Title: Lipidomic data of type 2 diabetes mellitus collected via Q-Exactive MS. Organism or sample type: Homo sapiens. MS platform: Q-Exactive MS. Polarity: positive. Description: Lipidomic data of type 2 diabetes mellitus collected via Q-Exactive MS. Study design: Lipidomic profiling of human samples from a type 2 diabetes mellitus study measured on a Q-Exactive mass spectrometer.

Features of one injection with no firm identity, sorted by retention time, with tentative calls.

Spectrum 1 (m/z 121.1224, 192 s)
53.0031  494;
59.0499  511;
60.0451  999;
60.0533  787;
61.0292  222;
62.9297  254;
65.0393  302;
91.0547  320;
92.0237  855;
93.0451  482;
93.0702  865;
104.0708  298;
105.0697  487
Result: Formula: undetermined. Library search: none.

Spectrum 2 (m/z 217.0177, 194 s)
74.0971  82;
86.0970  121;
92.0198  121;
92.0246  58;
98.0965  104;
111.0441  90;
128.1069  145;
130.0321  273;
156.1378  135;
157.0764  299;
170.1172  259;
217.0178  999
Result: Fragments with one fitting formula: 111.0441 C6H7O2+, 92.0246 C4H2N3+. Formula: undetermined. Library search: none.

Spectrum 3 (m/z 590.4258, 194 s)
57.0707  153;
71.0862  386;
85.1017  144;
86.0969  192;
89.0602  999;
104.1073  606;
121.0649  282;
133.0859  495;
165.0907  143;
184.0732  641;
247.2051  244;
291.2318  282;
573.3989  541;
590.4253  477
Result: Fragments with one fitting formula: 133.0859 C6H13O3+, 121.0649 C8H9O+, 104.1073 C5H14NO+, 89.0602 C4H9O2+, 86.0969 C5H12N+, 85.1017 C6H13+, 71.0862 C5H11+. Often a marker: 133.0859 (polyethylene glycol unit), 104.1073 (choline), 89.0602 (polyethylene glycol unit); isomers are possible. Formula: undetermined. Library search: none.

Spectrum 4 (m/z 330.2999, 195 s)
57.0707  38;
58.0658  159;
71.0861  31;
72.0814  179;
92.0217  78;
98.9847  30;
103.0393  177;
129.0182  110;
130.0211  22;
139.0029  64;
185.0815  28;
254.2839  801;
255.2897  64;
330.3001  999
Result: Composition C19H40NO3+; not identified further.

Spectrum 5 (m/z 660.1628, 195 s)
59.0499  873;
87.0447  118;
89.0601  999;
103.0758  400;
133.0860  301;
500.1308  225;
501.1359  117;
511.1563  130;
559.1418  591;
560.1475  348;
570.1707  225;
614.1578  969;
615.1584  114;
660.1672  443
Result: Fragments with one fitting formula: 133.0860 C6H13O3+, 103.0758 C5H11O2+, 89.0601 C4H9O2+, 87.0447 C4H7O2+. Often a marker: 133.0860 (polyethylene glycol unit), 89.0601 (polyethylene glycol unit); isomers are possible. Formula: undetermined. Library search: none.

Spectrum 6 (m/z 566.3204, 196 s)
59.0497  35;
86.0969  220 C5H12N+;
89.0601  38;
92.0181  25;
92.0231  55;
104.1074  999 C5H14NO+;
116.9681  41;
133.0864  39;
146.9819  186 C2H5NaO4P+;
195.0365  115;
383.2528  29;
507.2474  548;
508.2479  50;
566.3214  556 C28H50NNaO7P+ (precursor)
Result: Tentatively the lipid LPC 20:4 (C28H50NO7P, [M+Na]+). (p = 0.53)

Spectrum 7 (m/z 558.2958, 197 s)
60.0813  26;
62.0331  14;
71.0736  13;
86.0969  203 C5H12N+;
104.1073  999 C5H14NO+;
198.0884  18;
499.2209  163;
558.2944  513 C26H50KNO7P+ (precursor)
Result: Tentatively the lipid LPC 18:2 (C26H50NO7P, [M+K]+). (p = 0.58)

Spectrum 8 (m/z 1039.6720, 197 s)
86.0969  234 C5H12N+;
98.9845  12;
104.1072  794 C5H14NO+;
105.1105  13;
124.9998  116 C2H6O4P+;
184.0730  999 C5H15NO4P+;
185.0764  19;
258.1094  15;
337.2728  15;
502.3285  68;
520.3394  431;
521.3425  39;
623.4368  26;
1039.6710  363 C52H101N2O14P2+ (precursor)
Result: Tentative composition C52H101N2O14P2+. (p = 0.84)

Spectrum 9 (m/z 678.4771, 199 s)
57.0706  163 C4H9+;
59.0499  259 C3H7O+;
71.0863  308 C5H11+;
85.1016  179 C6H13+;
87.0447  209 C4H7O2+;
89.0602  999 C4H9O2+;
121.0651  225 C8H9O+;
133.0860  520 C6H13O3+;
147.0803  98 C10H11O+;
177.1118  147 C8H17O4+;
247.2063  156 C17H27O+;
291.2322  162 C19H31O2+;
661.4537  311 C35H65O11+ (loss of NH3);
678.4792  474 C35H68NO11+ (precursor)
Result: [M+NH4]+ of C35H64O11; a weak lead is CC(C)CCCCCCc1ccc(OCCOCCOCCOCCOCCOCCOCCOCCOCCOCCO)cc1 or something close to it. Likely class: Phenol ethers. (p = 0.52).
Candidates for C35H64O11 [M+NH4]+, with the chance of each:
0.29 CCCCCCCCCc1ccc(OCCOCCOCCOCCOCCOCCOCCOCCOCCOCCO)cc1
0.14 CCCCCCC(C)(C)c1ccc(OCCOCCOCCOCCOCCOCCOCCOCCOCCOCCO)cc1
0.06 CC(C)C(C)CC(C)(C)c1ccc(OCCOCCOCCOCCOCCOCCOCCOCCOCCOCCO)cc1
0.03 CC(C)CCCCCCc1ccc(OCCOCCOCCOCCOCCOCCOCCOCCOCCOCCO)cc1
0.48 not listed

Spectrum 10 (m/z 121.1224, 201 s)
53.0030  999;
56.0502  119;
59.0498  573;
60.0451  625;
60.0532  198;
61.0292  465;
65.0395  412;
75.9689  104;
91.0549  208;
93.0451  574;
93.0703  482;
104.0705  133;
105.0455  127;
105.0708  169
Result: Formula: undetermined. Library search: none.

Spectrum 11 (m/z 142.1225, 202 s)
58.0659  386 C3H8N+ (loss of C5H8O);
60.0450  23;
71.0611  51;
72.0449  45 C3H6NO+ (loss of C5H10);
83.0860  26;
84.0813  999 C5H10N+ (loss of C3H6O);
85.0653  10;
85.0846  31;
99.0808  28;
100.1123  11;
142.1225  670 C8H16NO+ (precursor)
Result: Ion C8H16NO+, likely [M+H]+ of C8H15NO; structure open. (p = 0.72)

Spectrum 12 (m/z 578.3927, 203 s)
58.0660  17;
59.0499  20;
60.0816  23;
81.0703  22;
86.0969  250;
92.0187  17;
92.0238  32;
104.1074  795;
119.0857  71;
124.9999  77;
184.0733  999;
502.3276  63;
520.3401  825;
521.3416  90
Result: Fragments with one fitting formula: 119.0857 C9H11+, 104.1074 C5H14NO+, 86.0969 C5H12N+. Often a marker: 104.1074 (choline); isomers are possible. Formula: undetermined. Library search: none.

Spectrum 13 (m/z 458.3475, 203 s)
57.0707  207 C4H9+;
71.0862  637 C5H11+;
89.0602  875;
121.0650  728 C8H9O+;
133.0859  430;
147.0804  104 C10H11O+;
165.0907  358 C10H13O2+;
209.1174  118 C12H17O3+;
247.2052  152;
291.2325  137;
315.1803  850 C16H27O6+;
441.3207  999;
442.3260  130;
458.3484  152 C25H48NO6+ (precursor)
Result: Composition C25H48NO6+; not identified further. Likely class: Benzene and substituted derivatives. (p = 1.00)

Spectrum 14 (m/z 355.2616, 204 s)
59.0499  266 C3H7O+;
60.0452  473 C2H6NO+;
67.0549  100 C5H7+;
69.0707  109 C5H9+;
80.0081  162;
81.0703  109 C6H9+;
87.0445  146 C4H7O2+;
90.0554  224 C3H8NO2+;
95.0861  106 C7H11+;
97.1016  94 C7H13+;
103.0757  999 C5H11O2+;
336.2477  391;
337.2516  145;
355.2604  487 C19H35N2O4+ (precursor)
Result: Tentative composition C19H35N2O4+. (p = 0.74)

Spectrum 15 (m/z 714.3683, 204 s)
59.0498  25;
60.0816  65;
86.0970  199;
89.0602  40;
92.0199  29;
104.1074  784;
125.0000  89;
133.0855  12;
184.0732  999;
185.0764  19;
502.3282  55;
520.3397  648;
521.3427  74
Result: Fragments with one fitting formula: 104.1074 C5H14NO+, 86.0970 C5H12N+. Often a marker: 104.1074 (choline); isomers are possible. Formula: undetermined. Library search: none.

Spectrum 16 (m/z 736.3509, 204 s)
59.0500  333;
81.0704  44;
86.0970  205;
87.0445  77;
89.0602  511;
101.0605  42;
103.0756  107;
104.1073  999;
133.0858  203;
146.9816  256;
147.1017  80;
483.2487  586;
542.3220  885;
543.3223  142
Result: Fragments with one fitting formula: 147.1017 C7H15O3+, 133.0858 C6H13O3+, 104.1073 C5H14NO+, 103.0756 C5H11O2+, 89.0602 C4H9O2+, 87.0445 C4H7O2+, 86.0970 C5H12N+. Often a marker: 133.0858 (polyethylene glycol unit), 104.1073 (choline), 89.0602 (polyethylene glycol unit); isomers are possible. Formula: undetermined. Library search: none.

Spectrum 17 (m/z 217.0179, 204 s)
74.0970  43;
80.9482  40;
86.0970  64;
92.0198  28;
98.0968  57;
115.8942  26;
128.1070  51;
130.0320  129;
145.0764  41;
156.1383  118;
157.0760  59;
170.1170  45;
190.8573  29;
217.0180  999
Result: Formula: undetermined. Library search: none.

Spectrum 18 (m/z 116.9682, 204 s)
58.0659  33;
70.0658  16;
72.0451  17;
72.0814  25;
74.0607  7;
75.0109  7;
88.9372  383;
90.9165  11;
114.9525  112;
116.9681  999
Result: Likely inorganic or metal-containing ion. (p = 0.80)

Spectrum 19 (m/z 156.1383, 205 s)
58.0659  999 C3H8N+ (loss of C6H10O);
59.0692  12;
70.0657  39;
73.0766  30;
81.0703  35;
96.0813  92 C6H10N+ (loss of C3H8O);
97.0766  15;
98.0968  967 C6H12N+ (loss of C3H6O);
99.0812  24;
99.1003  14;
110.0713  10;
114.0918  12;
114.9521  53;
156.1382  636 C9H18NO+ (precursor)
Result: [M+H]+ of C9H17NO; best candidate, uncertain: Triacetonamine, CC1(C)CC(=O)CC(C)(C)N1. (p = 0.66).
Candidates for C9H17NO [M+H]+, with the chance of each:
0.66 Triacetonamine, CC1(C)CC(=O)CC(C)(C)N1
0.34 not listed

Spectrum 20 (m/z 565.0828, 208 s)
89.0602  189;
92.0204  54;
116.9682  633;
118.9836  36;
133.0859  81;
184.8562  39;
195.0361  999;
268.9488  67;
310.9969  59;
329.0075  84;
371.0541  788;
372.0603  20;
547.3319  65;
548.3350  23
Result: Fragments with one fitting formula: 133.0859 C6H13O3+, 89.0602 C4H9O2+. Often a marker: 89.0602 (polyethylene glycol unit); isomers are possible. Formula: undetermined. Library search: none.

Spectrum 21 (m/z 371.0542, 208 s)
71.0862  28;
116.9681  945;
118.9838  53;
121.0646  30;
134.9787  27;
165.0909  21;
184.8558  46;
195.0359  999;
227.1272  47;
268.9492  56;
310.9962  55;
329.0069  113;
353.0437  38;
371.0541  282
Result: Likely metal adduct ion. (p = 0.78)

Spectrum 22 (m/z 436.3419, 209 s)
57.0708  67 C4H9+;
69.0706  45 C5H9+;
71.0862  208 C5H11+;
73.0291  54 C3H5O2+;
89.0605  52;
92.0193  45;
92.0241  43;
95.0860  48 C7H11+;
149.0233  999 C8H5O3+;
167.0340  178 C8H7O4+;
229.0034  50;
279.1584  48;
376.2594  281;
391.3386  48
Result: [M+NH4]+ of C26H42O4; a weak lead is Diisononyl phthalate, CC(C)CCCCCCOC(=O)c1ccccc1C(=O)OCCCCCCC(C)C or something close to it. Likely class: Benzene and substituted derivatives. (p = 0.52).
Candidates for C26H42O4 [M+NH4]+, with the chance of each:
0.52 Diisononyl phthalate, CC(C)CCCCCCOC(=O)c1ccccc1C(=O)OCCCCCCC(C)C
0.04 Dinonyl phthalate, CCCCCCCCCOC(=O)c1ccccc1C(=O)OCCCCCCCCC
0.44 not listed

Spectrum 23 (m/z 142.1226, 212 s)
58.0659  348 C3H8N+ (loss of C5H8O);
60.0452  17;
67.0549  10;
71.0610  54;
72.0451  48 C3H6NO+ (loss of C5H10);
83.0861  30;
84.0814  999 C5H10N+ (loss of C3H6O);
85.0848  27;
99.0808  19;
100.1127  18;
142.1226  613 C8H16NO+ (precursor)
Result: Ion C8H16NO+, likely [M+H]+ of C8H15NO; structure open. (p = 0.72)

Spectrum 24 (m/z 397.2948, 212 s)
57.0707  189 C4H9+;
71.0862  486 C5H11+;
85.0289  159 C4H5O2+;
85.1016  201 C6H13+;
89.0602  528;
91.0545  74 C7H7+;
92.0196  62;
93.0703  104 C7H9+;
121.0650  757 C8H9O+;
133.0858  198;
165.0906  348 C10H13O2+;
271.1538  999;
272.1567  97;
397.2943  112 C23H41O5+ (precursor)
Result: Composition C23H41O5+; not identified further. (p = 1.00)

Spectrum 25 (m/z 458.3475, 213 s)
57.0707  157 C4H9+;
71.0862  463 C5H11+;
85.1018  282 C6H13+;
89.0602  871;
121.0650  759 C8H9O+;
133.0860  442;
165.0909  370 C10H13O2+;
209.1171  118 C12H17O3+;
247.2052  164;
291.2318  141;
315.1800  906;
441.3208  999;
442.3235  126;
458.3476  132 C25H48NO6+ (precursor)
Result: Composition C25H48NO6+; not identified further. Likely class: Benzene and substituted derivatives. (p = 1.00)

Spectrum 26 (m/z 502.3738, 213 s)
57.0707  159 C4H9+;
71.0863  395 C5H11+;
85.1017  265 C6H13+;
89.0602  999;
121.0649  528 C8H9O+;
133.0861  456;
165.0908  257 C10H13O2+;
177.1120  123;
247.2049  182;
291.2321  253;
359.2063  470;
485.3473  908 C27H49O7+ (loss of NH3);
486.3491  101;
502.3746  268 C27H52NO7+ (precursor)
Result: [M+NH4]+ of C27H48O7; a weak lead is CCCCCCCCCc1ccc(OCCOCCOCCOCCOCCOCCO)cc1 or something close to it. Likely class: Benzene and substituted derivatives. (p = 0.51).
Candidates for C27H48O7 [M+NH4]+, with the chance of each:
0.21 CCCCCCC(C)(C)c1ccc(OCCOCCOCCOCCOCCOCCO)cc1
0.14 CCCCCCCCCc1ccc(OCCOCCOCCOCCOCCOCCO)cc1
0.65 not listed

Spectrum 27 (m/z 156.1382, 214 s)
58.0659  999 C3H8N+ (loss of C6H10O);
70.0658  33;
73.0766  32;
81.0705  33;
83.0859  15;
92.0225  23;
96.0813  91 C6H10N+ (loss of C3H8O);
97.0764  30;
98.0968  945 C6H12N+ (loss of C3H6O);
99.0807  40;
99.1002  16;
110.0712  13;
114.9524  37;
156.1382  630 C9H18NO+ (precursor)
Result: [M+H]+ of C9H17NO; best candidate, uncertain: Triacetonamine, CC1(C)CC(=O)CC(C)(C)N1. (p = 0.66).
Candidates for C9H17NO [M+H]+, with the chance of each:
0.66 Triacetonamine, CC1(C)CC(=O)CC(C)(C)N1
0.34 not listed

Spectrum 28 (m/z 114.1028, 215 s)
55.0186  27;
56.0503  54 C3H6N+ (loss of C2H6N2);
58.0659  156 C3H8N+ (loss of C2H4N2);
70.0660  45 C4H8N+ (loss of CH4N2);
71.0611  999 C3H7N2+ (loss of C2H5N);
72.0452  58;
72.0644  14;
79.0549  14;
83.0860  14;
88.9373  52;
92.0204  19;
96.0812  142;
97.0847  23;
114.1028  667 C5H12N3+ (precursor)
Result: Ion C5H12N3+, likely [M+H]+ of C5H11N3; structure open. (p = 0.73)

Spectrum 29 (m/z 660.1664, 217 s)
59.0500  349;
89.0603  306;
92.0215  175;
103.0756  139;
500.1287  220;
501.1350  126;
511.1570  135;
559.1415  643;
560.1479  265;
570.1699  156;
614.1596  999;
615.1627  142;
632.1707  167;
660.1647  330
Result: Fragments with one fitting formula: 103.0756 C5H11O2+, 89.0603 C4H9O2+. Often a marker: 89.0603 (polyethylene glycol unit); isomers are possible. Formula: undetermined. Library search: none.
